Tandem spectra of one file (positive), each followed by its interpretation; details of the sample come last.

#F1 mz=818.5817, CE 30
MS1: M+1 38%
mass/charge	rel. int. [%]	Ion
57.034	11	C3H5O+
59.050	100	C3H7O+
71.086	4	C5H11+
87.044	80	C4H7O2+
89.060	12	C4H9O2+
99.080	5	C6H11O+
101.060	12	C5H9O2+
115.075	8	C6H11O2+
117.091	34	C6H13O2+
133.086	5
175.133	16	C9H19O3+
203.128	6	C10H19O4+
233.175	8	C12H25O4+
818.584	27	precursor
Ion formula probably C40H84NO15+. The call may need more than this one scan. Eluted at 846 s.
Ranked candidates for C40H80O15 [M+NH4]+: CCCCCCCCCCCCCC(=O)OCCOCCOCCOCCOCCOCCOCCOCCOCCOCCOCCOCCOCCO, p=0.41; something else, p=0.59

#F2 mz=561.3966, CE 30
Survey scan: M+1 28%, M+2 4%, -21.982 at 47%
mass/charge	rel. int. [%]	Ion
59.050	3	C3H7O+
87.044	1	C4H7O2+
89.060	1	C4H9O2+
101.060	1	C5H9O2+
115.075	1	C6H11O2+
117.091	1	C6H13O2+
133.086	1
561.397	100	precursor
C28H58NaO9+; most likely C28H58O9 as [M+Na]+. No structure assigned. Class: Organooxygen compounds. This ion alone may not settle the call. Eluted at 846 s.

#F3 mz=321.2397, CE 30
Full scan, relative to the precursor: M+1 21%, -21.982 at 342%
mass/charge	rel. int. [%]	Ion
57.071	1	C4H9+
71.086	1	C5H11+
85.101	1	C6H13+
89.060	1
101.060	8	C5H9O2+
102.063	3
107.070	1	C4H11O3+
163.096	3
164.100	2
165.112	1
321.240	100	precursor
C18H34NaO3+; most likely C18H34O3 as [M+Na]+. No structure assigned. Class: Fatty Acyls. This ion alone may not settle the call. Eluted at 845 s.

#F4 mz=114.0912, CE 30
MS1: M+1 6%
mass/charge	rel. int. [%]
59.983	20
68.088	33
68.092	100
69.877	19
Ion formula C6H12NO+; adduct and structure open. Much of the strong signal is not assigned to this ion. Eluted at 847 s.

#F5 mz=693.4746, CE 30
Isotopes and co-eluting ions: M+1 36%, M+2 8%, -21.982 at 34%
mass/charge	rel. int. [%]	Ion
57.034	1	C3H5O+
59.050	9	C3H7O+
73.029	1	C3H5O2+
77.048	2
77.053	5
87.044	2	C4H7O2+
89.060	3	C4H9O2+
101.060	1	C5H9O2+
110.036	1	C6H6O2+•
115.075	1	C6H11O2+
117.091	2	C6H13O2+
133.086	2
149.024	1	C8H5O3+
175.133	1	C9H19O3+
177.113	1	C8H17O4+
193.049	1	C10H9O4+
206.058	1
693.475	100	precursor
C34H70NaO12+; most likely C34H70O12 as [M+Na]+. No structure assigned. This ion alone may not settle the call. Eluted at 847 s.

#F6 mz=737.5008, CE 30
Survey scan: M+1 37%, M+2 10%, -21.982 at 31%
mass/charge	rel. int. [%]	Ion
57.034	3	C3H5O+
59.050	20	C3H7O+
73.029	3	C3H5O2+
73.065	1	C4H9O+
81.940	2
81.945	5
82.057	1
87.044	6	C4H7O2+
88.023	1
89.060	8	C4H9O2+
99.080	1	C6H11O+
101.060	2	C5H9O2+
103.039	1	C4H7O3+
110.036	4	C6H6O2+•
115.075	2	C6H11O2+
117.091	5	C6H13O2+
133.086	3
149.023	2	C8H5O3+
175.132	2	C9H19O3+
177.112	1	C8H17O4+
193.050	2	C10H9O4+
206.057	2	C11H10O4+•
237.076	1	C12H13O5+
737.502	100	precursor
C36H74NaO13+; most likely C36H74O13 as [M+Na]+. No structure assigned. This ion alone may not settle the call. Eluted at 845 s.

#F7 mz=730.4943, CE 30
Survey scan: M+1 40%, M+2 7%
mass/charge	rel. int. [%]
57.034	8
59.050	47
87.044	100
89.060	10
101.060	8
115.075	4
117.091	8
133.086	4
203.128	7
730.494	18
Ranked ion formulas (unconfirmed): C35H72NO14+ (score 0.61, explains 97%). The first would be C35H68O14 as [M+NH4]+. If C35H72NO14+: assigned ions: 203.128 C10H19O4+, 117.091 C6H13O2+, 115.075 C6H11O2+, 101.060 C5H9O2+, 89.060 C4H9O2+, 87.044 C4H7O2+, 59.050 C3H7O+, 57.034 C3H5O+. Eluted at 844 s.

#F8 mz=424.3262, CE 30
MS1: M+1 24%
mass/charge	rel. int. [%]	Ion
57.071	37	C4H9+
59.050	34	C3H7O+
68.061	7
71.086	45	C5H11+
73.029	38	C3H5O2+
85.101	48	C6H13+
87.044	6	C4H7O2+
89.060	100	C4H9O2+
99.117	6	C7H15+
103.075	6	C5H11O2+
117.055	50	C5H9O3+
117.091	5	C6H13O2+
133.086	70
141.164	11	C10H21+
151.096	13	C6H15O4+
177.112	6	C8H17O4+
191.127	8	C9H19O4+
209.138	11	C9H21O5+
239.149	50	C10H23O6+
267.144	28	C11H23O7+
267.180	6	C12H27O6+
273.243	9	C16H33O3+
349.295	10	C19H41O5+
365.193	9
379.305	18	C20H43O6+
407.338	36
424.327	30	precursor
[M+NH4]+ of C21H42O7; a weak lead is CCCCCCCCCCOCCOCCOCCOCCOCC(=O)OC or something close to it. Class: Carboxylic acids and derivatives. A better scan would help confirm this. Eluted at 847 s.
Ranked candidates for C21H42O7 [M+NH4]+: CCCCCCCCCCOCCOCCOCCOCCOCC(=O)OC, p=0.68; something else, p=0.32

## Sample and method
Instrument: Thermo Scientific Q Exactive Plus
Repository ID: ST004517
